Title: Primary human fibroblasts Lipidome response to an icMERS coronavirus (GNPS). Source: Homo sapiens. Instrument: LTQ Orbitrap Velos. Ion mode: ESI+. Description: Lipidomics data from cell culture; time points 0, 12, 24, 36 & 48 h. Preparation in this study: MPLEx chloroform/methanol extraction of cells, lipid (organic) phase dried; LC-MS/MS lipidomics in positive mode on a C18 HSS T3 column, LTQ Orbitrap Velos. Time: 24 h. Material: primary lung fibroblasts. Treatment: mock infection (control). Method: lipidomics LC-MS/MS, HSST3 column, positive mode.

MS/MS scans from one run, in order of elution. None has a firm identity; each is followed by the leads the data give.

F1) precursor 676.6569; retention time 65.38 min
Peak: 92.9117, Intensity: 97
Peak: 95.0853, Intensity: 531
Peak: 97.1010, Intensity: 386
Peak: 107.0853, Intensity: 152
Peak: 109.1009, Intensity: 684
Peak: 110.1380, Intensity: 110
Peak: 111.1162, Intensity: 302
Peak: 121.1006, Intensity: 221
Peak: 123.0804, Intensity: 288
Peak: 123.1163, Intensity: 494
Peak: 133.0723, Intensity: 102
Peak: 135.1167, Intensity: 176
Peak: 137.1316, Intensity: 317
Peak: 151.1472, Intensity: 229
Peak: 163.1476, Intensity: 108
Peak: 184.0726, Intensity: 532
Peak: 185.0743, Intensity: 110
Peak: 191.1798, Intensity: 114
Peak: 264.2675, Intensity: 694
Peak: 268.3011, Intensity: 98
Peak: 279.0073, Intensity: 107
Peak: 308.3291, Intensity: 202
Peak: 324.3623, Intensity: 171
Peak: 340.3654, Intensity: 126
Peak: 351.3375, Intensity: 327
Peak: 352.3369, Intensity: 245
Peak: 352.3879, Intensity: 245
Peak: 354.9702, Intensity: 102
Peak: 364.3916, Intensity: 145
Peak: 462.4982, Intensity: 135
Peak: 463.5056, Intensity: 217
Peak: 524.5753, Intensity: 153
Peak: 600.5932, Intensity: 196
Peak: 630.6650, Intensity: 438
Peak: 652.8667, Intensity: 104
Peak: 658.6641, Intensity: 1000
By mass alone: 163.1476 C12H19+, 151.1472 C11H19+, 137.1316 C10H17+, 135.1167 C10H15+, 123.1163 C9H15+, 123.0804 C8H11O+, 121.1006 C9H13+, 111.1162 C8H15+, 109.1009 C8H13+, 107.0853 C8H11+, 97.1010 C7H13+, 95.0853 C7H11+.

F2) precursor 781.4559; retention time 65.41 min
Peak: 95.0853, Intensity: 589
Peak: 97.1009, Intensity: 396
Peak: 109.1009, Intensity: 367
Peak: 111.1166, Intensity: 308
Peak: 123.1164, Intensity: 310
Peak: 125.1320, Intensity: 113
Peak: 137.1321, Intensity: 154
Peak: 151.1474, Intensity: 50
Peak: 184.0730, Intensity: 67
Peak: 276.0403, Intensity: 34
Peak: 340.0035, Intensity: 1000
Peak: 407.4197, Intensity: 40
By mass alone: 137.1321 C10H17+, 125.1320 C9H17+, 123.1164 C9H15+, 111.1166 C8H15+, 109.1009 C8H13+, 97.1009 C7H13+, 95.0853 C7H11+.

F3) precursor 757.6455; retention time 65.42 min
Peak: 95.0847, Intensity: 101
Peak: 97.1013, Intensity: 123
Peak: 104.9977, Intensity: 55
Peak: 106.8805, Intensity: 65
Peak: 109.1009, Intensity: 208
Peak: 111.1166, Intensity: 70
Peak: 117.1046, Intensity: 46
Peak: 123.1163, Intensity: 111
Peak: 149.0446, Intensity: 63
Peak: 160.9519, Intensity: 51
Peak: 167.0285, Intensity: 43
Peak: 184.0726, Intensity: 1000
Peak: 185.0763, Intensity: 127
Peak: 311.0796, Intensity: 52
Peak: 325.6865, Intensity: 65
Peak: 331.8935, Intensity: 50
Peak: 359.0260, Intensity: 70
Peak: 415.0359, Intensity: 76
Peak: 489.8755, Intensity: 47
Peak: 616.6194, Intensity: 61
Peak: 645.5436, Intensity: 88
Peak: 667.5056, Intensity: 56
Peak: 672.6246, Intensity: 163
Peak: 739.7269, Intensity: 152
By mass alone: 123.1163 C9H15+, 111.1166 C8H15+, 109.1009 C8H13+, 97.1013 C7H13+, 95.0847 C7H11+.

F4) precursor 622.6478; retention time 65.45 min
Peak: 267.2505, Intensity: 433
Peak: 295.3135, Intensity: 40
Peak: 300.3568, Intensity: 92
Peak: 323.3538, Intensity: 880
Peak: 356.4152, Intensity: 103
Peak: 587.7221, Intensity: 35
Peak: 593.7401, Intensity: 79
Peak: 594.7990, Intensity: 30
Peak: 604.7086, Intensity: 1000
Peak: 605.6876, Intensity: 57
Ion formula probably C41H84NO2+. This scan alone may not settle the call.

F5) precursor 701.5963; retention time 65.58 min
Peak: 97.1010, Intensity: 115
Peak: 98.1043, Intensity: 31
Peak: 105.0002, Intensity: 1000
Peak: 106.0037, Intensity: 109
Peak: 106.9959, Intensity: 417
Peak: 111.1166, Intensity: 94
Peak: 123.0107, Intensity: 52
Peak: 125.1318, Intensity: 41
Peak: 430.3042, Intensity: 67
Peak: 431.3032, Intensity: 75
By mass alone: 111.1166 C8H15+, 97.1010 C7H13+.

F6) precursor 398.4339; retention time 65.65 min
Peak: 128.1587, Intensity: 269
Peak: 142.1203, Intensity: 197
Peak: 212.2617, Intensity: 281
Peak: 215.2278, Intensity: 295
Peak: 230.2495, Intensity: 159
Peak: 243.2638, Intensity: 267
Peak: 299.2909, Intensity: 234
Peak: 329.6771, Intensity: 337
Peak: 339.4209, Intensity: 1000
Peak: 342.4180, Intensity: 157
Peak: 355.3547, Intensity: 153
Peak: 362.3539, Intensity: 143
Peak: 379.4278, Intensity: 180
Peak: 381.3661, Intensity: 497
Composition C26H56NO+; not identified further. This scan alone may not settle the call.

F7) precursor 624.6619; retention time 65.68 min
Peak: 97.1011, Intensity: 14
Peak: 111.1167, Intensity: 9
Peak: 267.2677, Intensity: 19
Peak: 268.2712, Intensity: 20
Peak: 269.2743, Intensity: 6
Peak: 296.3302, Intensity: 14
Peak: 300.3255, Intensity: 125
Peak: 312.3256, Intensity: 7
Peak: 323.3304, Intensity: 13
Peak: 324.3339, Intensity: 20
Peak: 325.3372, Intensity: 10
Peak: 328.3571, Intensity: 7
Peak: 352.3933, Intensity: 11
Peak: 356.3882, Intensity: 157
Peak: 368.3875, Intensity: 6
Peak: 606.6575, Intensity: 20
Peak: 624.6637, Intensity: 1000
Tentative formulas, best first: C41H86NO2+ (74% of fragment height). Assuming C41H86NO2+: fragment formulas: 368.3875 C24H50NO+, 356.3882 C23H50NO+, 352.3933 C24H50N+, 328.3571 C21H46NO+, 323.3304 C22H43O+, 312.3256 C20H42NO+, 300.3255 C19H42NO+, 296.3302 C20H42N+, 267.2677 C18H35O+, 111.1167 C8H15+, 97.1011 C7H13+.

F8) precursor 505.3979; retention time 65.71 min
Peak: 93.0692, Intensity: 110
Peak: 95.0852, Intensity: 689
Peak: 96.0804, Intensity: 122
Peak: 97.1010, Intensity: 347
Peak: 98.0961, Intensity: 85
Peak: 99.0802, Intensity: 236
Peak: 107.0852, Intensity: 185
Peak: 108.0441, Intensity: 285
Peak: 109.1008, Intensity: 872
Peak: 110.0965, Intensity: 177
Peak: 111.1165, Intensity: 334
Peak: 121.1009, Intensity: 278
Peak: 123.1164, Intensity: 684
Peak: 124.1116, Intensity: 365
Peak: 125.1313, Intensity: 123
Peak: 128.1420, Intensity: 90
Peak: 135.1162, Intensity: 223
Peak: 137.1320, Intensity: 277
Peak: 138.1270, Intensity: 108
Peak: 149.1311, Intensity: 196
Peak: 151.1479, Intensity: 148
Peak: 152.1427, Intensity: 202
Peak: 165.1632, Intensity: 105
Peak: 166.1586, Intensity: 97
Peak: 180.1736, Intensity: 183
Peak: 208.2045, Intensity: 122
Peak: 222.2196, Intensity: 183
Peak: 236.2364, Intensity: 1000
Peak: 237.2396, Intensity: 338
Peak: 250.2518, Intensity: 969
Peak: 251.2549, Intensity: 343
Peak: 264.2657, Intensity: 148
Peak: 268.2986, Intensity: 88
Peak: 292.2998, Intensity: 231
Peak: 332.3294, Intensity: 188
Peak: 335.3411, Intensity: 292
Ion formula probably C30H53N2O4+. This scan alone may not settle the call.
Fragment ions: 93.0692 C7H9+; 95.0852 C7H11+; 96.0804 C6H10N+; 97.1010 C7H13+; 98.0961 C6H12N+; 99.0802 C6H11O+; 107.0852 C8H11+; 108.0441 C6H6NO+; 109.1008 C8H13+; 110.0965 C7H12N+; 111.1165 C8H15+; 121.1009 C9H13+; 123.1164 C9H15+; 124.1116 C8H14N+; 125.1313 C9H17+; 135.1162 C10H15+; 137.1320 C10H17+; 138.1270 C9H16N+; 151.1479 C11H19+; 152.1427 C10H18N+; 165.1632 C12H21+; 166.1586 C11H20N+; 180.1736 C12H22N+; 208.2045 C14H26N+; 236.2364 C16H30N+; 250.2518 C17H32N+; 268.2986 C18H38N+; 292.2998 C20H38N+; 332.3294 C23H42N+; 335.3411 C22H43N2+

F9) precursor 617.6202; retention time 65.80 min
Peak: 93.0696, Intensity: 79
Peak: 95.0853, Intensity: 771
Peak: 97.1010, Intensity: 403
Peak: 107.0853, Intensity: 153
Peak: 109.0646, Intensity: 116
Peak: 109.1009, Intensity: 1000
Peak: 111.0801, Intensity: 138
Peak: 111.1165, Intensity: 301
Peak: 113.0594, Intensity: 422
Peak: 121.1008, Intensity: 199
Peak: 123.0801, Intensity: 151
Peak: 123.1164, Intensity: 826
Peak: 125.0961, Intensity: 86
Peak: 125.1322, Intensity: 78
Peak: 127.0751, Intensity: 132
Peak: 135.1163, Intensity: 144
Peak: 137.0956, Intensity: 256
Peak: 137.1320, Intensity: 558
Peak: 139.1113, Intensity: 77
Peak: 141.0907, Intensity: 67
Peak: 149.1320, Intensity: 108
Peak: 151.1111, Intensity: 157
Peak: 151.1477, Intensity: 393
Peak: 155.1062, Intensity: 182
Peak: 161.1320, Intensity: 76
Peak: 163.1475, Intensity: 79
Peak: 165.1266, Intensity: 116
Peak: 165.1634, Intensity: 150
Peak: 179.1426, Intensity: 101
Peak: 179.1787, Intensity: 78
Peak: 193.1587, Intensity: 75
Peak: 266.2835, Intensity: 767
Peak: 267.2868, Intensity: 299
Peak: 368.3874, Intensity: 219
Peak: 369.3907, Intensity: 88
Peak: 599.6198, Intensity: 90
Tentative formulas, best first: C42H81O2+ (84% of fragment height). Assuming C42H81O2+: peaks explained: 193.1587 C13H21O+, 179.1787 C13H23+, 179.1426 C12H19O+, 165.1634 C12H21+, 165.1266 C11H17O+, 163.1475 C12H19+, 161.1320 C12H17+, 155.1062 C9H15O2+, 151.1477 C11H19+, 151.1111 C10H15O+, 149.1320 C11H17+, 141.0907 C8H13O2+, 139.1113 C9H15O+, 137.1320 C10H17+, 137.0956 C9H13O+, 135.1163 C10H15+, 127.0751 C7H11O2+, 125.1322 C9H17+, 125.0961 C8H13O+, 123.1164 C9H15+, 123.0801 C8H11O+, 121.1008 C9H13+, 113.0594 C6H9O2+, 111.1165 C8H15+, 111.0801 C7H11O+, 109.1009 C8H13+, 109.0646 C7H9O+, 107.0853 C8H11+, 97.1010 C7H13+, 95.0853 C7H11+, 93.0696 C7H9+.

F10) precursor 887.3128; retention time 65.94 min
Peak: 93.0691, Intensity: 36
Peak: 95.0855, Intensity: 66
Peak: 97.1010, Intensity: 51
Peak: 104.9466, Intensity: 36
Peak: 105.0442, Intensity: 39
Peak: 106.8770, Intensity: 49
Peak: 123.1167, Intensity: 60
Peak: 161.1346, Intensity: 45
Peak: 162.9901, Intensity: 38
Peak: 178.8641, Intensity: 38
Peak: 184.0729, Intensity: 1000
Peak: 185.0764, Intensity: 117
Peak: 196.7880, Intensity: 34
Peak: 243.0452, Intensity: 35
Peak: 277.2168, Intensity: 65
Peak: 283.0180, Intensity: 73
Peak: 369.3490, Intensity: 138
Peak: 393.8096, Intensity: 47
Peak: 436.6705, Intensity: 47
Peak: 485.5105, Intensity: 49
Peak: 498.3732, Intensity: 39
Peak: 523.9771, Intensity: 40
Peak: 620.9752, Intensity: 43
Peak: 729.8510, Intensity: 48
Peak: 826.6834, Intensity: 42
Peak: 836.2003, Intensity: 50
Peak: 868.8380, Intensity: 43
By mass alone: 123.1167 C9H15+, 97.1010 C7H13+, 95.0855 C7H11+.

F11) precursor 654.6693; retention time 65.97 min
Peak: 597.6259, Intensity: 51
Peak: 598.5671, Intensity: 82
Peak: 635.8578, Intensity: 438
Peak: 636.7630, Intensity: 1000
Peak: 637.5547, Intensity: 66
Reads as inorganic or metal-containing ion.

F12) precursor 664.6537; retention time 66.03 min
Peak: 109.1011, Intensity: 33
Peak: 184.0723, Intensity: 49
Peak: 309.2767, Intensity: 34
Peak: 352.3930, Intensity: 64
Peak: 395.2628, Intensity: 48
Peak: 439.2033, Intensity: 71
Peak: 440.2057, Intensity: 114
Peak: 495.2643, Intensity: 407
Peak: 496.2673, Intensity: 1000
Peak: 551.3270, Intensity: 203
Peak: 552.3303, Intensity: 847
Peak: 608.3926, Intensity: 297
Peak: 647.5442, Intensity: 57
Ion formula probably C43H86NO3+. Some main peaks are unassigned, so the spectrum may be mixed.

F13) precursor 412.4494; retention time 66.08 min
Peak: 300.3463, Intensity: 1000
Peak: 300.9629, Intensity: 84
Ion formula probably C27H58NO+. Some main peaks are unassigned, so the spectrum may be mixed.

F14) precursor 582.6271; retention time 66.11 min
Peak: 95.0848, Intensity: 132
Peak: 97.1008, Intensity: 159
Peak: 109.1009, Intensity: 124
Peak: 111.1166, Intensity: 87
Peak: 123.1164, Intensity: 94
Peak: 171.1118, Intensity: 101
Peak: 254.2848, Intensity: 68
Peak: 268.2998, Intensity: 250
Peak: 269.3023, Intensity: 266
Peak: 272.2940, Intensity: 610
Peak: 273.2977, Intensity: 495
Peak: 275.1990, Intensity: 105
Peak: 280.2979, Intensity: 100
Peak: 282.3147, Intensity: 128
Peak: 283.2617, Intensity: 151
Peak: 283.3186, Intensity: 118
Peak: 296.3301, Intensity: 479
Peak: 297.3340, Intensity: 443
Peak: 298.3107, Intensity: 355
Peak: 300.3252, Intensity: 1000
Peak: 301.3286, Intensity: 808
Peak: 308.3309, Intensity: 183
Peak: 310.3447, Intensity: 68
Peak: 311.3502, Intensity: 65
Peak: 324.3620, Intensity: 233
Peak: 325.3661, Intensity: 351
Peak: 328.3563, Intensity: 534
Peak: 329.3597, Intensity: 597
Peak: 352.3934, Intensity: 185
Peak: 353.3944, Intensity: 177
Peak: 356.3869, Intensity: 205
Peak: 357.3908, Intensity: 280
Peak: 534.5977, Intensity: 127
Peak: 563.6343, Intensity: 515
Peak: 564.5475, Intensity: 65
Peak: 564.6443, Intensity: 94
By mass alone: 123.1164 C9H15+, 111.1166 C8H15+, 109.1009 C8H13+, 97.1008 C7H13+, 95.0848 C7H11+.

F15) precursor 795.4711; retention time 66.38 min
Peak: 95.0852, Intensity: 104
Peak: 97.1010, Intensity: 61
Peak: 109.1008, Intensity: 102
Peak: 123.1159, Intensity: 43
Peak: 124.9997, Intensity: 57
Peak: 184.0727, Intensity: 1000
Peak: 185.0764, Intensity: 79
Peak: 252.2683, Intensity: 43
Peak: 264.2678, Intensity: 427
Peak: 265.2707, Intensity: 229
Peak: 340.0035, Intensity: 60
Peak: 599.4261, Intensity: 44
By mass alone: 109.1008 C8H13+, 97.1010 C7H13+, 95.0852 C7H11+.

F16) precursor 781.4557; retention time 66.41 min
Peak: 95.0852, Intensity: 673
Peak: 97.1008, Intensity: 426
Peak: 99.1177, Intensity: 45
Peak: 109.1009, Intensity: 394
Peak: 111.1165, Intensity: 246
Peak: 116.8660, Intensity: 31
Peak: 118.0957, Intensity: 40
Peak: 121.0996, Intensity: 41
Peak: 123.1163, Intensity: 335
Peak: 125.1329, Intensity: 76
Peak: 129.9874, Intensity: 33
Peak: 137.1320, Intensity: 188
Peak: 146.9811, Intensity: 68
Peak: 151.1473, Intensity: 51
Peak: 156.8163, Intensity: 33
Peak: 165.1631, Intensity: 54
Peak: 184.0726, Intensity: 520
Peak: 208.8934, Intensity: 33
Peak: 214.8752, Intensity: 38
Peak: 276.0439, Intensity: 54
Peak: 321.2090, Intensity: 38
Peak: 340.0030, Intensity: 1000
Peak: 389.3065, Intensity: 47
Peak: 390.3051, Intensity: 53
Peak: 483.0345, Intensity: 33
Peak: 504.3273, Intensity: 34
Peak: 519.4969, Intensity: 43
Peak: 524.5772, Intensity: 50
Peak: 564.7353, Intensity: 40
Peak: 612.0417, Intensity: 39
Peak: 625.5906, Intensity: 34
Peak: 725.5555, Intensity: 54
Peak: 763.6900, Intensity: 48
By mass alone: 165.1631 C12H21+, 151.1473 C11H19+, 137.1320 C10H17+, 125.1329 C9H17+, 123.1163 C9H15+, 111.1165 C8H15+, 109.1009 C8H13+, 97.1008 C7H13+, 95.0852 C7H11+.
